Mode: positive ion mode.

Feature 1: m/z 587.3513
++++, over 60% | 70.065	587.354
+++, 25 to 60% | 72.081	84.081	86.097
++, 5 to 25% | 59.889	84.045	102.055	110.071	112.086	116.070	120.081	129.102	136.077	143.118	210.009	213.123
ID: Best ion formula, uncertain: C25H47N8O8+. The call may need more than this one scan. Retention 385 s. Collision energy 30.

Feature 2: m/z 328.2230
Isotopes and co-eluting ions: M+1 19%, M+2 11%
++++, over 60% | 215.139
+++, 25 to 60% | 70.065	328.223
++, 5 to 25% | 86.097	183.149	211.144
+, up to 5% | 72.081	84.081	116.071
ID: Tentatively CCC(C)C(NC(=O)C1CCCN1C(=O)C(N)C(C)C)C(=O)O or a related isomer (C16H29N3O4, [M+H]+). Retention 390 s. Collision energy 30.
Chance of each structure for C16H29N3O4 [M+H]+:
Ile-Pro-Val, CCC(C)C(N)C(=O)N1CCCC1C(=O)NC(C(=O)O)C(C)C: 0.28
Leu-Pro-Val, CC(C)CC(N)C(=O)N1CCCC1C(=O)NC(C(=O)O)C(C)C: 0.10
CCC(C)C(NC(=O)C1CCCN1C(=O)C(N)C(C)C)C(=O)O: 0.03
other: 0.59

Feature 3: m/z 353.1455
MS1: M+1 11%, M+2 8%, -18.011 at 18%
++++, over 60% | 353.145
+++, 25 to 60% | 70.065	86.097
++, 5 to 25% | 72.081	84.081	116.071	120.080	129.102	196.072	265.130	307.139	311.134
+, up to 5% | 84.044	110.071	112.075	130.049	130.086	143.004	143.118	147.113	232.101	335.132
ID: Mass differences fit C2H2O to 311.134, CH2O2 to 307.139. Best ion formula, uncertain: C15H21N4O6+. Retention 389 s. Collision energy 30.

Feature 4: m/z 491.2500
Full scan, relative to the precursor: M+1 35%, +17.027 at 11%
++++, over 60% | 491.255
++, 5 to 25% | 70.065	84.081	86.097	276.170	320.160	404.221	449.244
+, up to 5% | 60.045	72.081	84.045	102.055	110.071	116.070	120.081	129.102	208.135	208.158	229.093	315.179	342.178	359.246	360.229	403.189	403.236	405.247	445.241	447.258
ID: Low-mass fragments fit 110.071 C5H8N3+, 86.097 C5H12N+, 84.081 C5H10N+, 72.081 C4H10N+, 70.065 C4H8N+. No confident formula. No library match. Retention 385 s. Collision energy 30.

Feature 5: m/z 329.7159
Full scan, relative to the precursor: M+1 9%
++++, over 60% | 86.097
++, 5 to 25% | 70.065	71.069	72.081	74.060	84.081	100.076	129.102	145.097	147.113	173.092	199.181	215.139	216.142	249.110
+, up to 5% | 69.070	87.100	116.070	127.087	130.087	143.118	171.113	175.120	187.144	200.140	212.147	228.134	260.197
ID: Low-mass fragments fit 100.076 C5H10NO+, 86.097 C5H12N+, 84.081 C5H10N+, 72.081 C4H10N+, 70.065 C4H8N+. No confident formula. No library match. Retention 390 s. Collision energy 30.

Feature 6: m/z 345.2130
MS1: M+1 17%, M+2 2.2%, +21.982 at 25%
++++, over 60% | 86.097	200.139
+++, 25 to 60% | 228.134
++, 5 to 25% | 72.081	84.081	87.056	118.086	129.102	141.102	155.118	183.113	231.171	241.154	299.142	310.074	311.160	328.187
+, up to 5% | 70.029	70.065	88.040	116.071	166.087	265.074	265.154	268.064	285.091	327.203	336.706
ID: Assigned ions: 228.134 C10H18N3O3+, 200.139 C9H18N3O2+, 183.113 C9H15N2O2+, 155.118 C8H15N2O+, 86.097 C5H12N+, 84.081 C5H10N+. Tentatively Asn-Ile-Val, CCC(C)C(NC(=O)C(N)CC(N)=O)C(=O)NC(C(=O)O)C(C)C or a related isomer (C15H28N4O5, [M+H]+). Retention 387 s. Collision energy 30.
Chance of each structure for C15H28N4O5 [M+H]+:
Asn-Ile-Val, CCC(C)C(NC(=O)C(N)CC(N)=O)C(=O)NC(C(=O)O)C(C)C: 0.29
Asn-Leu-Val, CC(C)CC(NC(=O)C(N)CC(N)=O)C(=O)NC(C(=O)O)C(C)C: 0.07
other: 0.64

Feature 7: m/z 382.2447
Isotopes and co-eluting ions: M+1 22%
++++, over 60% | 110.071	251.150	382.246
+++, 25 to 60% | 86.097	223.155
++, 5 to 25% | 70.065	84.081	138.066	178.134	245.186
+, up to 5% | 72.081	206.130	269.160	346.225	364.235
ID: Tentatively CCC(C)C(N)C(=O)NC(Cc1cnc[nH]1)C(=O)NC(CC(C)C)C(=O)O or a related isomer (C18H31N5O4, [M+H]+). Retention 388 s. Collision energy 30.
Chance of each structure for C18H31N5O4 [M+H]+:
CC(C)CC(N)C(=O)NC(Cc1cnc[nH]1)C(=O)NC(CC(C)C)C(=O)O: 0.15
CCC(C)C(NC(=O)C(Cc1cnc[nH]1)NC(=O)C(N)CC(C)C)C(=O)O: 0.09
CCC(C)C(N)C(=O)NC(Cc1cnc[nH]1)C(=O)NC(CC(C)C)C(=O)O: 0.05
CCC(C)C(N)C(=O)NC(Cc1cnc[nH]1)C(=O)NC(C(=O)O)C(C)CC: 0.04
other: 0.67

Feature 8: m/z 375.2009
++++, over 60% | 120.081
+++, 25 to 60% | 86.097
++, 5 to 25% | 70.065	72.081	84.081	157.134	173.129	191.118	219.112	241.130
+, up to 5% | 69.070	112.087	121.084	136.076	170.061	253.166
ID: Low-mass fragments fit 120.081 C8H10N+, 86.097 C5H12N+, 84.081 C5H10N+, 72.081 C4H10N+, 70.065 C4H8N+. No confident formula. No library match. Retention 388 s. Collision energy 30.

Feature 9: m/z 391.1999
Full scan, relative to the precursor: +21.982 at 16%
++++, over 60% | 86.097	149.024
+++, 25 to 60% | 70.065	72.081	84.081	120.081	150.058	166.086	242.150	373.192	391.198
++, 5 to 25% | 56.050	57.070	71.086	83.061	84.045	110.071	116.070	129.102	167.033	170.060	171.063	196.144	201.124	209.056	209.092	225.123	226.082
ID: Low-mass fragments fit 120.081 C8H10N+, 86.097 C5H12N+, 84.081 C5H10N+, 72.081 C4H10N+, 70.065 C4H8N+. Ranked ion formulas (unconfirmed): C16H31N4O5S+ (93% of fragment height). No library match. Retention 387 s. Collision energy 30.

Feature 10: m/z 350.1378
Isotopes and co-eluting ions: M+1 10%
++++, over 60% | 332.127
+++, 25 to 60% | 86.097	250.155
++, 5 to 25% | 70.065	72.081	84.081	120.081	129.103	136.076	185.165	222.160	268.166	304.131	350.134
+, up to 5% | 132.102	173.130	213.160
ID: Mass differences fit H2O to 332.127. Low-mass fragments fit 136.076 C8H10NO+, 86.097 C5H12N+, 84.081 C5H10N+, 72.081 C4H10N+, 70.065 C4H8N+. Ranked ion formulas (unconfirmed): C13H24N3O6S+ (92% of fragment height); C16H21ClN5O2+ (86% of fragment height). If right, neutral C13H23N3O6S, [M+H]+. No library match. Retention 385 s. Collision energy 30.

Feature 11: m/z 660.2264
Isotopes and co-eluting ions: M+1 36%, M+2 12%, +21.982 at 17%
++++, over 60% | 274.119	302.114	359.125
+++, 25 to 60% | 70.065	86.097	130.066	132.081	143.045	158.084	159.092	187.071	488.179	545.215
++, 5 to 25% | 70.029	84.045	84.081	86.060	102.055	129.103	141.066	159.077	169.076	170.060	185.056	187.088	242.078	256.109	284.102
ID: Low-mass fragments fit 159.092 C10H11N2+, 143.045 C5H7N2O3+, 130.066 C9H8N+, 86.097 C5H12N+, 70.065 C4H8N+. Ranked ion formulas (unconfirmed): C28H34N7O12+ (96% of fragment height). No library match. Retention 387 s. Collision energy 30.

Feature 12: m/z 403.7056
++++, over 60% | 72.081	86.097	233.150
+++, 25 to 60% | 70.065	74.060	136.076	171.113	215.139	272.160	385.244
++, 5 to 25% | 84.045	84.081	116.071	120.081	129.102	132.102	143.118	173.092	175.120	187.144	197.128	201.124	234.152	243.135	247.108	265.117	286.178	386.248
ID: Low-mass fragments fit 171.113 C8H15N2O2+, 86.097 C5H12N+, 74.060 C3H8NO+, 72.081 C4H10N+, 70.065 C4H8N+. No confident formula. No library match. The spectrum may be mixed. Retention 381 s. Collision energy 30.

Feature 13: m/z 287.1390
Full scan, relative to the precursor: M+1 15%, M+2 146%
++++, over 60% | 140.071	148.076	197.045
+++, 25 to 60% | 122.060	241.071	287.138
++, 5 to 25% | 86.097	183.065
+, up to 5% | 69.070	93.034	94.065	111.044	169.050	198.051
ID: Main product ions: 148.076 C9H10NO+, 140.071 C7H10NO2+. Best ion formula, uncertain: C16H19N2O3+. Retention 382 s. Collision energy 30.

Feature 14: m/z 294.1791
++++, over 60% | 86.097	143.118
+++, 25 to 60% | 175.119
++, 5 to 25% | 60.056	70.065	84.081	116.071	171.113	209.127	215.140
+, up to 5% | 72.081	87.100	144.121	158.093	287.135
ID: Best ion formula, uncertain: C15H24N3O3+. Retention 383 s. Collision energy 30.

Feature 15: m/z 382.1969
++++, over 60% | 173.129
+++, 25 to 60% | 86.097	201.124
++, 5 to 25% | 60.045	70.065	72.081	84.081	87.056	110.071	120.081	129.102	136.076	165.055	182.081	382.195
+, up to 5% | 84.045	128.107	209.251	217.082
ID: Likely formula C18H27N3O6 ([M+H]+, ion C18H28N3O6+). Class: Polypeptides. The spectrum may be mixed. Retention 381 s. Collision energy 30.
Chance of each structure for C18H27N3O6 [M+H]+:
Ser-Leu-Tyr, CC(C)CC(NC(=O)C(N)CO)C(=O)NC(Cc1ccc(O)cc1)C(=O)O: 0.30
Ser-Ile-Tyr, CCC(C)C(NC(=O)C(N)CO)C(=O)NC(Cc1ccc(O)cc1)C(=O)O: 0.12
other: 0.58

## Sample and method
MS platform: Thermo Q Exactive Orbitrap
Run type: pooled QC
This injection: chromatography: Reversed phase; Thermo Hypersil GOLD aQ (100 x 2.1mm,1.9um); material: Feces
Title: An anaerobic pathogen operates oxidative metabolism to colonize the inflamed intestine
